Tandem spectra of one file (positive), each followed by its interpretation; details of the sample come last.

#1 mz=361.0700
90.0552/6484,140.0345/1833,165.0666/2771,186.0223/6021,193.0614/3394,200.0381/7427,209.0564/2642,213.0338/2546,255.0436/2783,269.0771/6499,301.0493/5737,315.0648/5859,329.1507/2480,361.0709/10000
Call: Tentative composition C13H17N2O8S+. Estimated probability 0.56. Retention 4.2 min.
Annotated peaks: 90.0552 = C3H8NO2+ | 140.0345 = C6H6NO3+ | 165.0666 = C8H9N2O2+ | 186.0223 = C7H8NO3S+ | 193.0614 = C9H9N2O3+ | 200.0381 = C8H10NO3S+ | 209.0564 = C9H9N2O4+ | 213.0338 = C8H9N2O3S+ | 255.0436 = C10H11N2O4S+ | 269.0771 = C11H13N2O6+ loss of C2H4O2S | 301.0493 = C11H13N2O6S+ loss of C2H4O2 | 315.0648 = C12H15N2O6S+ loss of CH2O2 | 361.0709 = C13H17N2O8S+ (precursor)

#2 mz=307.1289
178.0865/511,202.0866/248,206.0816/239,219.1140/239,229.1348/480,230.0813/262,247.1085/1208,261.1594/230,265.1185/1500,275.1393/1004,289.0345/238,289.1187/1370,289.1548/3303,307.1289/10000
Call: Tentative composition C15H19N2O5+. Estimated probability 0.75. Retention 4.2 min.
Annotated peaks: 178.0865 = C10H12NO2+ | 202.0866 = C12H12NO2+ | 206.0816 = C11H12NO3+ | 219.1140 = C12H15N2O2+ loss of C3H4O3 | 229.1348 = C14H17N2O+ loss of CH2O4 | 230.0813 = C13H12NO3+ loss of C2H7NO2 | 247.1085 = C13H15N2O3+ loss of C2H4O2 | 265.1185 = C13H17N2O4+ loss of C2H2O | 289.1187 = C15H17N2O4+ loss of H2O | 307.1289 = C15H19N2O5+ (precursor)

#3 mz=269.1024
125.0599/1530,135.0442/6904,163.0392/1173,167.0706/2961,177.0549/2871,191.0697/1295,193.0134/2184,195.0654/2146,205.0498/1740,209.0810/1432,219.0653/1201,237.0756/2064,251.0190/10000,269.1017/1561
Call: Composition C13H17O6+; not identified further. Estimated probability 0.94. Retention 4.2 min.
Annotated peaks: 125.0599 = C7H9O2+ | 135.0442 = C8H7O2+ | 163.0392 = C9H7O3+ | 167.0706 = C9H11O3+ | 177.0549 = C10H9O3+ loss of C3H8O3 | 191.0697 = C11H11O3+ loss of C2H6O3 | 195.0654 = C10H11O4+ loss of C3H6O2 | 205.0498 = C11H9O4+ loss of C2H8O2 | 209.0810 = C11H13O4+ loss of C2H4O2 | 219.0653 = C12H11O4+ loss of CH6O2 | 237.0756 = C12H13O5+ loss of CH4O | 269.1017 = C13H17O6+ (precursor)

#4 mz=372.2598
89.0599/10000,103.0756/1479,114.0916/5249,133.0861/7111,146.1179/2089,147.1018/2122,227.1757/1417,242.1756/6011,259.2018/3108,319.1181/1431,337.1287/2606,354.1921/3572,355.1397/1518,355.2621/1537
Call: Tentative composition C16H38NO8+. Estimated probability 0.75. Retention 4.2 min.
Annotated peaks: 89.0599 = C4H9O2+ | 103.0756 = C5H11O2+ | 133.0861 = C6H13O3+ | 147.1018 = C7H15O3+ | 242.1756 = C13H24NO3+

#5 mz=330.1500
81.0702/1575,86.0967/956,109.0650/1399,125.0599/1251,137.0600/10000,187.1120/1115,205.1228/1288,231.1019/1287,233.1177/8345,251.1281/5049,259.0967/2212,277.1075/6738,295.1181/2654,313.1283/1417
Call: Low-mass fragments fit 137.0600 C8H9O2+, 125.0599 C7H9O2+, 109.0650 C7H9O+, 86.0967 C5H12N+, 81.0702 C6H9+. No formula scored well. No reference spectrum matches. Retention 4.2 min.

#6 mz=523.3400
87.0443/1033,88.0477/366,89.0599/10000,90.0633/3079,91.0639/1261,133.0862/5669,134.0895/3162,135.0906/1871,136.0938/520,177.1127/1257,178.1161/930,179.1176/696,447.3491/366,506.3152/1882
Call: Low-mass fragments fit 133.0862 C6H13O3+, 89.0599 C4H9O2+, 87.0443 C4H7O2+. Possible markers: 133.0862 (polyethylene glycol unit), 89.0599 (polyethylene glycol unit). No formula scored well. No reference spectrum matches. Retention 4.3 min.

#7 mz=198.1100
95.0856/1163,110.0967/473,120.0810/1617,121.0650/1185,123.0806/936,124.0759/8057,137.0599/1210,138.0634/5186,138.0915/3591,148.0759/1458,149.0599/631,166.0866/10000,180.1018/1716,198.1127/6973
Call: Ion C10H16NO3+, likely [M+H]+ of C10H15NO3; structure open. Estimated probability 0.80. Retention 4.3 min.
Annotated peaks: 95.0856 = C7H11+ | 110.0967 = C7H12N+ loss of C3H4O3 | 120.0810 = C8H10N+ loss of C2H6O3 | 121.0650 = C8H9O+ loss of C2H7NO2 | 123.0806 = C8H11O+ loss of C2H5NO2 | 124.0759 = C7H10NO+ loss of C3H6O2 | 137.0599 = C8H9O2+ loss of C2H7NO | 138.0915 = C8H12NO+ loss of C2H4O2 | 148.0759 = C9H10NO+ loss of CH6O2 | 149.0599 = C9H9O2+ loss of CH7NO | 166.0866 = C9H12NO2+ loss of CH4O | 180.1018 = C10H14NO2+ loss of H2O | 198.1127 = C10H16NO3+ (precursor)

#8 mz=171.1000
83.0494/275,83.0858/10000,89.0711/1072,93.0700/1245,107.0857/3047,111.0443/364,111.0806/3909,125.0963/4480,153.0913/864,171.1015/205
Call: Ion C9H15O3+, likely [M+H]+ of C9H14O3; structure open. Estimated probability 0.78. Retention 4.3 min.
Annotated peaks: 83.0858 = C6H11+ loss of C3H4O3 | 93.0700 = C7H9+ loss of C2H6O3 | 107.0857 = C8H11+ loss of CH2O2 + H2O | 111.0806 = C7H11O+ loss of C2H4O2 | 125.0963 = C8H13O+ loss of CH2O2 | 153.0913 = C9H13O2+ loss of H2O | 171.1015 = C9H15O3+ (precursor)

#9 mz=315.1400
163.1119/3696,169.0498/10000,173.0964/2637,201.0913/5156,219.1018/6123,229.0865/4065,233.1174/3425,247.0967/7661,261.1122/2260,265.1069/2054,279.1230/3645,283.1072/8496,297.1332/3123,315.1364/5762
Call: Low-mass fragments fit 163.1119 C11H15O+. No formula scored well. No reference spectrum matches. Retention 4.3 min.

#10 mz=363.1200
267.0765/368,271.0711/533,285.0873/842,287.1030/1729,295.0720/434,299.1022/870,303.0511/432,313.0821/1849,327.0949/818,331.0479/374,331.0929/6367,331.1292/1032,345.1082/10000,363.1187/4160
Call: Losses from the precursor: CH4O to 331.0929. Candidate ion formulas, none certain: C17H19N2O7+ (score 0.45, explains 81%). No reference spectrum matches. Retention 4.3 min.

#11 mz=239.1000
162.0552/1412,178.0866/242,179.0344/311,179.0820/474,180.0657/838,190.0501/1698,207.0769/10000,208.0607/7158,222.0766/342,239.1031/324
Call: Ion C11H15N2O4+, likely [M+H]+ of C11H14N2O4; structure open. Estimated probability 0.81. Retention 4.3 min.
Annotated peaks: 162.0552 = C9H8NO2+ loss of C2H7NO2 | 179.0820 = C9H11N2O2+ loss of C2H4O2 | 180.0657 = C9H10NO3+ loss of C2H5NO | 190.0501 = C10H8NO3+ loss of CH7NO | 207.0769 = C10H11N2O3+ loss of CH4O | 208.0607 = C10H10NO4+ loss of CH5N | 239.1031 = C11H15N2O4+ (precursor)

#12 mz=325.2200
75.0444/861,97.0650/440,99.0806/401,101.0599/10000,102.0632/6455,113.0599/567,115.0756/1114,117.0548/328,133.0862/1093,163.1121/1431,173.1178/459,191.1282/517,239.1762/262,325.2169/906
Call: Low-mass fragments fit 163.1121 C11H15O+, 115.0756 C6H11O2+, 113.0599 C6H9O2+, 101.0599 C5H9O2+, 75.0444 C3H7O2+. No formula scored well. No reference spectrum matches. Retention 4.3 min.

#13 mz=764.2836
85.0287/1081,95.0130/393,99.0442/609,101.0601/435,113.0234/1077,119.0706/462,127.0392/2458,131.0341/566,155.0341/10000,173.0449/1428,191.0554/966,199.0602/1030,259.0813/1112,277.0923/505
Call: Low-mass fragments fit 173.0449 C7H9O5+, 155.0341 C7H7O4+, 131.0341 C5H7O4+, 127.0392 C6H7O3+, 113.0234 C5H5O3+, 99.0442 C5H7O2+, 85.0287 C4H5O2+. No formula scored well. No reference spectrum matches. Retention 4.3 min.

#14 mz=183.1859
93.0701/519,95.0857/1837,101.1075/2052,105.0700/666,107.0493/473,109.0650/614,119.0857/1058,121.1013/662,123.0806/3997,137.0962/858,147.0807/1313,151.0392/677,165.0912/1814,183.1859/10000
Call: Ion C11H23N2+, likely [M+H]+ of C11H22N2; structure open. Retention 4.3 min.

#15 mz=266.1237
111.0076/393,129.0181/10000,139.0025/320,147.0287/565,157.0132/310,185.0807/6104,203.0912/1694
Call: [M+NH4]+ of C10H16O7; best candidate, uncertain: 2-(2-butoxy-2-oxoethyl)-2-hydroxybutanedioic acid, CCCCOC(=O)CC(O)(CC(=O)O)C(=O)O. Likely class: Carboxylic acids and derivatives. Estimated probability 0.60. Retention 4.3 min.
Annotated peaks: 129.0181 = C5H5O4+ | 147.0287 = C5H7O5+ | 185.0807 = C9H13O4+ loss of CH7NO3 | 203.0912 = C9H15O5+ loss of CH5NO2
Possible structures for C10H16O7 [M+NH4]+ (probability): 2-(2-butoxy-2-oxoethyl)-2-hydroxybutanedioic acid, CCCCOC(=O)CC(O)(CC(=O)O)C(=O)O: 0.60 | other: 0.40

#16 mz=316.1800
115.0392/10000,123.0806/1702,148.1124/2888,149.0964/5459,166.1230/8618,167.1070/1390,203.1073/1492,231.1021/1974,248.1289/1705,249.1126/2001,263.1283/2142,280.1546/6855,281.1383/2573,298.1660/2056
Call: Low-mass fragments fit 167.1070 C10H15O2+, 166.1230 C10H16NO+, 149.0964 C10H13O+, 148.1124 C10H14N+, 123.0806 C8H11O+, 115.0392 C5H7O3+. No formula scored well. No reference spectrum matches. Retention 4.4 min.

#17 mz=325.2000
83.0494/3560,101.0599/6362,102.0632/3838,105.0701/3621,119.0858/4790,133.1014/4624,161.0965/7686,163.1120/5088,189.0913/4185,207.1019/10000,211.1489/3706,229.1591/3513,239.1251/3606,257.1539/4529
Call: Low-mass fragments fit 163.1120 C11H15O+, 133.1014 C10H13+, 119.0858 C9H11+, 105.0701 C8H9+, 101.0599 C5H9O2+, 83.0494 C5H7O+. No formula scored well. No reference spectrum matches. Retention 4.4 min.

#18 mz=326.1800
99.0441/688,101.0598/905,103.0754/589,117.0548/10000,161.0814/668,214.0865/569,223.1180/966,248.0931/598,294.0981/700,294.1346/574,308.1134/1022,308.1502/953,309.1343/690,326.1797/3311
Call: Low-mass fragments fit 161.0814 C7H13O4+, 117.0548 C5H9O3+, 103.0754 C5H11O2+, 101.0598 C5H9O2+, 99.0441 C5H7O2+. No formula scored well. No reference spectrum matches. Retention 4.4 min.

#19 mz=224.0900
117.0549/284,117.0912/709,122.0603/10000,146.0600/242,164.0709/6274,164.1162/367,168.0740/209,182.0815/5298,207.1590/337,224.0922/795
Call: Ion C11H14NO4+, likely [M+H]+ of C11H13NO4; structure open. Estimated probability 0.73. Retention 4.4 min.
Annotated peaks: 122.0603 = C7H8NO+ | 164.0709 = C9H10NO2+ loss of C2H4O2 | 182.0815 = C9H12NO3+ loss of C2H2O | 224.0922 = C11H14NO4+ (precursor)

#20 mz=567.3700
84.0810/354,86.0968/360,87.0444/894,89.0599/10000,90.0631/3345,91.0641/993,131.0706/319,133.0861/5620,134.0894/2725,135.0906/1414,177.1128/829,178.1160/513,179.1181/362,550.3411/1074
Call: Low-mass fragments fit 133.0861 C6H13O3+, 89.0599 C4H9O2+, 87.0444 C4H7O2+. Possible markers: 133.0861 (polyethylene glycol unit), 89.0599 (polyethylene glycol unit). No formula scored well. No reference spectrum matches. Retention 4.4 min.

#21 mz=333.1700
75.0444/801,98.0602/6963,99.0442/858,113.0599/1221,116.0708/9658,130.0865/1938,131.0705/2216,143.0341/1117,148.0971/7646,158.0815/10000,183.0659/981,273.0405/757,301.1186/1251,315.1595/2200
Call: Losses from the precursor: H2O to 315.1595. Low-mass fragments fit 158.0815 C7H12NO3+, 148.0971 C6H14NO3+, 143.0341 C6H7O4+, 131.0705 C6H11O3+, 130.0865 C6H12NO2+, 116.0708 C5H10NO2+, 113.0599 C6H9O2+, 99.0442 C5H7O2+, 98.0602 C5H8NO+, 75.0444 C3H7O2+. No formula scored well. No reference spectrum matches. Retention 4.5 min.

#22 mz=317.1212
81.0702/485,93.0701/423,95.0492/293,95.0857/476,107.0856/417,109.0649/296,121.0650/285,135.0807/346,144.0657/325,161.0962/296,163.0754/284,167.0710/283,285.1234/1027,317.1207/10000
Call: Low-mass fragments fit 167.0710 C9H11O3+, 144.0657 C6H10NO3+, 135.0807 C9H11O+, 121.0650 C8H9O+, 109.0649 C7H9O+, 107.0856 C8H11+, 95.0857 C7H11+, 95.0492 C6H7O+, 93.0701 C7H9+, 81.0702 C6H9+. No formula scored well. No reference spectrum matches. Retention 4.5 min.

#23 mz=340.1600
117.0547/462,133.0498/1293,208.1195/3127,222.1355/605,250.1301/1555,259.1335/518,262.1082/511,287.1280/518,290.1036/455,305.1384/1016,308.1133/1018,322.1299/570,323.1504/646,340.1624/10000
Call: Tentative composition C13H26NO9+. This scan alone may not settle the call. Retention 4.5 min.

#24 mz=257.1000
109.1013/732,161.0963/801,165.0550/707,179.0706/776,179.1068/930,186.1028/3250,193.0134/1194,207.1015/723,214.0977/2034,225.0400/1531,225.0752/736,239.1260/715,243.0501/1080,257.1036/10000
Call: No formula scored well. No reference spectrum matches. Retention 4.5 min.

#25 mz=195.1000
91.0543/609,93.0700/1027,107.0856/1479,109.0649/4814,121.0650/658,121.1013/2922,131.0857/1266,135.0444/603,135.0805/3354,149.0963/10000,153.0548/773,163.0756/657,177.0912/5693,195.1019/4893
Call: Tentative composition C9H16NaO3+. The call may need more than this one scan. Retention 4.5 min.

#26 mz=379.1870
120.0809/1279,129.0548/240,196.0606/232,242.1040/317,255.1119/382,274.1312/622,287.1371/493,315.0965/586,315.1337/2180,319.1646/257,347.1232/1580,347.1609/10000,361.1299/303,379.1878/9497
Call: Ion C19H27N2O6+, likely [M+H]+ of C19H26N2O6; structure open. Estimated probability 0.85. Retention 4.5 min.
Annotated peaks: 120.0809 = C8H10N+ | 315.1337 = C17H19N2O4+ loss of C2H8O2 | 347.1609 = C18H23N2O5+ loss of CH4O | 379.1878 = C19H27N2O6+ (precursor)

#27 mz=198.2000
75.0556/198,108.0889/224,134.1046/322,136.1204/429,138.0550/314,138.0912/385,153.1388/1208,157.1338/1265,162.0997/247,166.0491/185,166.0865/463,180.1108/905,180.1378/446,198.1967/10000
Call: No formula scored well. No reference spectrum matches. Retention 4.6 min.

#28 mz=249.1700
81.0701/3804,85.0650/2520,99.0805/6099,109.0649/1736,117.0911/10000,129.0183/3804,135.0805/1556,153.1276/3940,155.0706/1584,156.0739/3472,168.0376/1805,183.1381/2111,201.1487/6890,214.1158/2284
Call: Ion C12H25O5+, likely [M+H]+ of C12H24O5; structure open. Estimated probability 0.85. Retention 4.6 min.
Annotated peaks: 81.0701 = C6H9+ | 85.0650 = C5H9O+ | 99.0805 = C6H11O+ | 109.0649 = C7H9O+ | 117.0911 = C6H13O2+ | 135.0805 = C9H11O+ | 153.1276 = C10H17O+ loss of C2H8O4 | 183.1381 = C11H19O2+ loss of CH6O3 | 201.1487 = C11H21O3+ loss of CH4O2

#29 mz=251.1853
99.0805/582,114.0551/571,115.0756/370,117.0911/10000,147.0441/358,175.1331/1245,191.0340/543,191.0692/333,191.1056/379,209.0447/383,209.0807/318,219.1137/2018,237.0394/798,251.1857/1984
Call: Ion C12H27O5+, likely [M+H]+ of C12H26O5; structure open. This scan alone may not settle the call. Estimated probability 0.91. Retention 4.6 min.
Annotated peaks: 99.0805 = C6H11O+ | 117.0911 = C6H13O2+ | 175.1331 = C9H19O3+ loss of C3H8O2 | 251.1857 = C12H27O5+ (precursor)

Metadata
Source given for the study: environmental samples
Acquired on: Q Exactive
Sample: setting: coral reef, Moorea; extract: solid-phase extraction (PPL); material: reef seawater dissolved organic matter (PPL extract)
Title: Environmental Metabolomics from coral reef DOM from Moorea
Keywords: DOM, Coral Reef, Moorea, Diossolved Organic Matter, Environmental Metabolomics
